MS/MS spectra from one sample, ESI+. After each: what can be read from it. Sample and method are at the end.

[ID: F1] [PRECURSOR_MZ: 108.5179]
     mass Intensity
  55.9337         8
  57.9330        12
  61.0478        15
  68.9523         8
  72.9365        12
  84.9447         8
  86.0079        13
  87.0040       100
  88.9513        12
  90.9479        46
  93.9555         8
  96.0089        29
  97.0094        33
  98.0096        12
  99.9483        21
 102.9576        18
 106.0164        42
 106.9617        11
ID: Not annotated. tR 548 s.

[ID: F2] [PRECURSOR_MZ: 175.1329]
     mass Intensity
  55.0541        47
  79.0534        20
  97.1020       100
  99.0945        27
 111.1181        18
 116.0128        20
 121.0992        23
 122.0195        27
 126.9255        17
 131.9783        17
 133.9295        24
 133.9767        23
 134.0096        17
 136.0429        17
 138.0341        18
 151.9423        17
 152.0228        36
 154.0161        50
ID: Best ion formula, uncertain: C9H19O3+. Some main peaks are unassigned, so the spectrum may be mixed. tR 549 s.

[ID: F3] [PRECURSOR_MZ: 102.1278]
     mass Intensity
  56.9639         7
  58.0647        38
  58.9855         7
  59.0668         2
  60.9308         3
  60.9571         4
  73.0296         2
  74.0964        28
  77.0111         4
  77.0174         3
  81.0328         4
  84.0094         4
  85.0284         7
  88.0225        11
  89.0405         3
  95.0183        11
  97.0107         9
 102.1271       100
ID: Likely formula C6H15N ([M+H]+, ion C6H16N+). A better scan would help confirm this. tR 550 s.
Candidates for C6H15N [M+H]+, with the chance of each: Triethylamine, CCN(CC)CC 0.35; hexylamine, CCCCCCN 0.31; other 0.34
Annotated peaks: 58.0647: C3H8N+ (loss of C3H8); 74.0964: C4H12N+ (loss of C2H4); 102.1271: C6H16N+ (precursor)

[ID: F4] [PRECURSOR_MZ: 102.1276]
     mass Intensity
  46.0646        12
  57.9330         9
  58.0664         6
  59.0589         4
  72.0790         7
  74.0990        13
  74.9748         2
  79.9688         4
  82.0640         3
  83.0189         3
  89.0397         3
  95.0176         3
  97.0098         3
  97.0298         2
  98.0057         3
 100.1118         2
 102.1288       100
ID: Likely formula C6H15N ([M+H]+, ion C6H16N+). tR 552 s.

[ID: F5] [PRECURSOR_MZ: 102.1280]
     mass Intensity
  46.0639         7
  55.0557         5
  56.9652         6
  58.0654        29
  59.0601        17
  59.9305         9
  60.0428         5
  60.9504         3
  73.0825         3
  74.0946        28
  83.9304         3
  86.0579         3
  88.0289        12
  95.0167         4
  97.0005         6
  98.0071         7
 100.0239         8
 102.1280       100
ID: The ion is C6H16N+. A better scan would help confirm this. tR 553 s.

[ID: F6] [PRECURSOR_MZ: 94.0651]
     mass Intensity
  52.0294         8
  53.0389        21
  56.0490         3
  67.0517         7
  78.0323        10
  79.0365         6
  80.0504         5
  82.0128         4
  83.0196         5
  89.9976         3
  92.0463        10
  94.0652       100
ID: The ion is C6H8N+. A better scan would help confirm this. tR 553 s.

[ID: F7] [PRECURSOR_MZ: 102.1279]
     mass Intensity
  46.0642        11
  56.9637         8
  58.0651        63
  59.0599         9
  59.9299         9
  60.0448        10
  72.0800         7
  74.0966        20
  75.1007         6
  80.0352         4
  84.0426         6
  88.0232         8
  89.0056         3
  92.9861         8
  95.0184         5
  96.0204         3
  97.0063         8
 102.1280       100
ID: Likely formula C6H15N ([M+H]+, ion C6H16N+). Likely class: Organonitrogen compounds. A better scan would help confirm this. tR 554 s.
Candidates for C6H15N [M+H]+, with the chance of each: Triethylamine, CCN(CC)CC 0.46; other 0.54
Annotated peaks: 46.0642: C2H8N+ (loss of C4H8); 58.0651: C3H8N+ (loss of C3H8); 72.0800: C4H10N+ (loss of C2H6); 74.0966: C4H12N+ (loss of C2H4); 102.1280: C6H16N+ (precursor)

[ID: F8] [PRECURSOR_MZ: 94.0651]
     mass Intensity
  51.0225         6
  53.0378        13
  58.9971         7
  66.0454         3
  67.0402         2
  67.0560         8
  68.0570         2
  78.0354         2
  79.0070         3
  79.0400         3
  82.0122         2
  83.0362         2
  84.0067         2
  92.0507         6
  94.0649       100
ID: The ion is C6H8N+. tR 554 s.

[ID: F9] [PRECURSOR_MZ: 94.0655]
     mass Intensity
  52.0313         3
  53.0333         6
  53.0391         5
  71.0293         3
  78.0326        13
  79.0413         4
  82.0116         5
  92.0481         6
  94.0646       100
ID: The ion is C6H8N+. A better scan would help confirm this. tR 555 s.

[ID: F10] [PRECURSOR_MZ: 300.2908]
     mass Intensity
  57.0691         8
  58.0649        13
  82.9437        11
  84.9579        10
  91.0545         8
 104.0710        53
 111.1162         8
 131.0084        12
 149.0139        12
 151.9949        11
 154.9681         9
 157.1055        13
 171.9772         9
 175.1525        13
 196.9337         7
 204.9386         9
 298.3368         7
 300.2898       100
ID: The ion is C18H38NO2+. A better scan would help confirm this. tR 556 s.

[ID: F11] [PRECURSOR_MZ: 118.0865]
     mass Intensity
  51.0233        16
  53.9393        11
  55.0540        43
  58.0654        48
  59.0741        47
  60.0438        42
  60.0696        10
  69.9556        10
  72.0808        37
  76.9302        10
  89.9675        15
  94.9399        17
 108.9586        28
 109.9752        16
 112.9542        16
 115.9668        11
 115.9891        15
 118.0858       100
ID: The ion is C5H12NO2+. tR 558 s.

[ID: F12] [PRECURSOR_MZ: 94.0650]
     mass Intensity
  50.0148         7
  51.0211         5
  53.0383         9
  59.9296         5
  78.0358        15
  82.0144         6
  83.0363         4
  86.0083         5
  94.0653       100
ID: The ion is C6H8N+. A better scan would help confirm this. tR 560 s.

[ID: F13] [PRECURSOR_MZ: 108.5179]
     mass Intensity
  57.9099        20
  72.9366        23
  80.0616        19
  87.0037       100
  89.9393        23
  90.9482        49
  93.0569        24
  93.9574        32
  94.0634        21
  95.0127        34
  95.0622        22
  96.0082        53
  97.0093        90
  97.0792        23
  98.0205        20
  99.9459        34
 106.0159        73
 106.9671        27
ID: Not annotated. tR 561 s.

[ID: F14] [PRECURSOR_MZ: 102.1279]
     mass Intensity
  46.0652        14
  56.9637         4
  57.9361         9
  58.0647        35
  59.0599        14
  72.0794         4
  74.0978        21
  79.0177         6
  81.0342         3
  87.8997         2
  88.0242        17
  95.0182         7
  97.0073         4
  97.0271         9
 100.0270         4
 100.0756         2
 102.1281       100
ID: The ion is C6H16N+. A better scan would help confirm this. tR 564 s.

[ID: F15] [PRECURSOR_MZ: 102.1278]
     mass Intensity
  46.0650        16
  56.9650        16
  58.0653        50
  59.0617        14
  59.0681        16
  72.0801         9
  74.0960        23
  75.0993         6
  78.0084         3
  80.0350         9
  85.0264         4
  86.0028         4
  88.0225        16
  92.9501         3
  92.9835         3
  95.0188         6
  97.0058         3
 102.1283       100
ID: Tentatively Triethylamine, CCN(CC)CC (C6H15N, [M+H]+). Likely class: Organonitrogen compounds. tR 565 s.
Candidates for C6H15N [M+H]+, with the chance of each: Triethylamine, CCN(CC)CC 0.64; other 0.36
Annotated peaks: 46.0650: C2H8N+ (loss of C4H8); 58.0653: C3H8N+ (loss of C3H8); 72.0801: C4H10N+ (loss of C2H6); 74.0960: C4H12N+ (loss of C2H4); 102.1283: C6H16N+ (precursor)

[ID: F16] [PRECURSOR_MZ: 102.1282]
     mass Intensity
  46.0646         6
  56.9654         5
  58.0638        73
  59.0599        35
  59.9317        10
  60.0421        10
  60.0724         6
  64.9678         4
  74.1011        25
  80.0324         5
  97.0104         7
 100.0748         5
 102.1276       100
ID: The ion is C6H16N+. A better scan would help confirm this. tR 566 s.

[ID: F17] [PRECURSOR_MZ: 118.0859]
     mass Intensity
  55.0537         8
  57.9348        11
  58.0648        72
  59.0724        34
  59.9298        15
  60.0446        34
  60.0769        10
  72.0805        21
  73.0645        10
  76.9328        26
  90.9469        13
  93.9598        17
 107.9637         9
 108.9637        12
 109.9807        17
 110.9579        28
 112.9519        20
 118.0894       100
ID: Precursor loses CH3NO to 73.0645, CH2O2 to 72.0805, C2H4O2 to 58.0648. Formula candidates: C5H12NO2+ (37% of fragment height). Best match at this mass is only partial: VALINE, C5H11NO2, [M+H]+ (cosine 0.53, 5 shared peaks). tR 567 s.

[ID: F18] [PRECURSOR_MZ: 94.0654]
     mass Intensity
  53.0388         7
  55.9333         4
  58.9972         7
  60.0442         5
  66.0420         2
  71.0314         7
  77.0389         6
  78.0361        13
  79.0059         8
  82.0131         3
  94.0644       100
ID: The ion is C6H8N+. A better scan would help confirm this. tR 567 s.

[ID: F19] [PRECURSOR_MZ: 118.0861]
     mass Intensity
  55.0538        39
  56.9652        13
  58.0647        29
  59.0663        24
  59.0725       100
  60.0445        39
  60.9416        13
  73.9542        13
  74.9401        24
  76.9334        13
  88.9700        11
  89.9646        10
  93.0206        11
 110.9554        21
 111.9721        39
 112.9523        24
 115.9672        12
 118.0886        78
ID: Precursor loses C2H4O2 to 58.0647. tR 568 s.

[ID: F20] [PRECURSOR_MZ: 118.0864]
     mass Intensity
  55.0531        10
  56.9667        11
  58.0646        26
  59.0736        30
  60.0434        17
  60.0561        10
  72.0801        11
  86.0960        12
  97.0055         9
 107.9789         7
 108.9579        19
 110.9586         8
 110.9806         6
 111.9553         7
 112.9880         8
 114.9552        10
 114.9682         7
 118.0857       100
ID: The ion is C5H12NO2+. tR 569 s.

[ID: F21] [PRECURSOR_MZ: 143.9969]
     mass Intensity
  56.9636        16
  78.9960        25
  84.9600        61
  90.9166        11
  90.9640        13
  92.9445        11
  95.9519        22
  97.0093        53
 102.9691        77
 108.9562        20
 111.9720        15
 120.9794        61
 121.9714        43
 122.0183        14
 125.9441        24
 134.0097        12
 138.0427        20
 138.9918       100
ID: Likely inorganic or metal-containing ion. tR 572 s.

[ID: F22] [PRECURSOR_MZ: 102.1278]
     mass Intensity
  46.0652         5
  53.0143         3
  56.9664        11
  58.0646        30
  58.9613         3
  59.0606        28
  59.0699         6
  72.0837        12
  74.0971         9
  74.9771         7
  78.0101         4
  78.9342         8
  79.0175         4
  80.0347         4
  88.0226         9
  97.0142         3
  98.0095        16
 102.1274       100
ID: Likely formula C6H15N ([M+H]+, ion C6H16N+). tR 576 s.

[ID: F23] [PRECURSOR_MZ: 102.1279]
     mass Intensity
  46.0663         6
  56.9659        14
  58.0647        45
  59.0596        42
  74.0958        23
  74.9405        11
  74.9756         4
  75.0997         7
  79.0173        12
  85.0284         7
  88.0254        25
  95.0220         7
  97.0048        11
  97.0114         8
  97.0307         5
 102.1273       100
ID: The ion is C6H16N+. A better scan would help confirm this. tR 577 s.

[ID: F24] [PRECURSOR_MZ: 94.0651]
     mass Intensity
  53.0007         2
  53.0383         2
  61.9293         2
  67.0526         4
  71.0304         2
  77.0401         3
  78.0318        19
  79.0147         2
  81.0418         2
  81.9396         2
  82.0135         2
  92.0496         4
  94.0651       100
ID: The ion is C6H8N+. A better scan would help confirm this. tR 578 s.

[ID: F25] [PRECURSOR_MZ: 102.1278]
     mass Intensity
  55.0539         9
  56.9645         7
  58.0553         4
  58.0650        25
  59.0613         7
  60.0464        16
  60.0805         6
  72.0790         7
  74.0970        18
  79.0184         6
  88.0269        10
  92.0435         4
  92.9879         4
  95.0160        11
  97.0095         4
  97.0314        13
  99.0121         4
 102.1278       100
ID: Likely formula C6H15N ([M+H]+, ion C6H16N+). tR 578 s.

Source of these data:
Instrument: UHPLC-ESI-MS qTof
Study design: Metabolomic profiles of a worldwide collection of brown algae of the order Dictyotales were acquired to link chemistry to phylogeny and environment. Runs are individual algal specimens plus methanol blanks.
This injection: run type: blank
Title: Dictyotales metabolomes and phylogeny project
